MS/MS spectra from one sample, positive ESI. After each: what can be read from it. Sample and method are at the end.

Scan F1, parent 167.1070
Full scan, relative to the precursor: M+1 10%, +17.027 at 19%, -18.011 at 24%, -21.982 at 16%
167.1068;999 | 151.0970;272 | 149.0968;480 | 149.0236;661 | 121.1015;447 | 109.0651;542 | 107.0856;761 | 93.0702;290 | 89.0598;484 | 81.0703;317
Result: C10H15O2+; most likely C10H14O2 as [M+H]+. No structure assigned. RT = 20.6 min CE 40.
Peaks: 81.0703: C6H9+ | 93.0702: C7H9+ | 107.0856: C8H11+ | 109.0651: C7H9O+ | 121.1015: C9H13+ | 149.0968: C10H13O+ | 167.1068: C10H15O2+ (precursor)

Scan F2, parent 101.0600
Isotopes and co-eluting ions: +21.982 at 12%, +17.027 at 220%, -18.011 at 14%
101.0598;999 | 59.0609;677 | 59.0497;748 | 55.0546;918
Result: C5H9O2+; most likely C5H8O2 as [M+H]+. No structure assigned. RT = 20.6 min CE 40.
Peaks: 55.0546: C4H7+ | 59.0497: C3H7O+ | 101.0598: C5H9O2+ (precursor)
Candidates for C5H8O2 [M+H]+, with the chance of each: 0.36 5-valerolactone, O=C1CCCCO1 | 0.17 CCC(=O)C(C)=O | 0.12 Acetylacetone, CC(=O)CC(C)=O | 0.35 not listed

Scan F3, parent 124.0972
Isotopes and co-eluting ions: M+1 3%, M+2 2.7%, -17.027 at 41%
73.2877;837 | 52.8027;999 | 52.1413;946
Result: Best ion formula, uncertain: C4H14NO3+. This ion alone may not settle the call. RT = 20.6 min CE 40.

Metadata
Acquired on: Thermo Q Exactive HF-X Orbitrap
Preparation in this study: Serum extracted with 10 volumes ice-cold 80% methanol with 13C6-hippuric acid internal standard; HILIC (SeQuant ZIC-pHILIC) LC-MS on Q Exactive HF-X, full MS with polarity switching; pooled QC with data-dependent MS/MS.
Run type: pooled QC
Method: positive ion data-dependent MS/MS
Sample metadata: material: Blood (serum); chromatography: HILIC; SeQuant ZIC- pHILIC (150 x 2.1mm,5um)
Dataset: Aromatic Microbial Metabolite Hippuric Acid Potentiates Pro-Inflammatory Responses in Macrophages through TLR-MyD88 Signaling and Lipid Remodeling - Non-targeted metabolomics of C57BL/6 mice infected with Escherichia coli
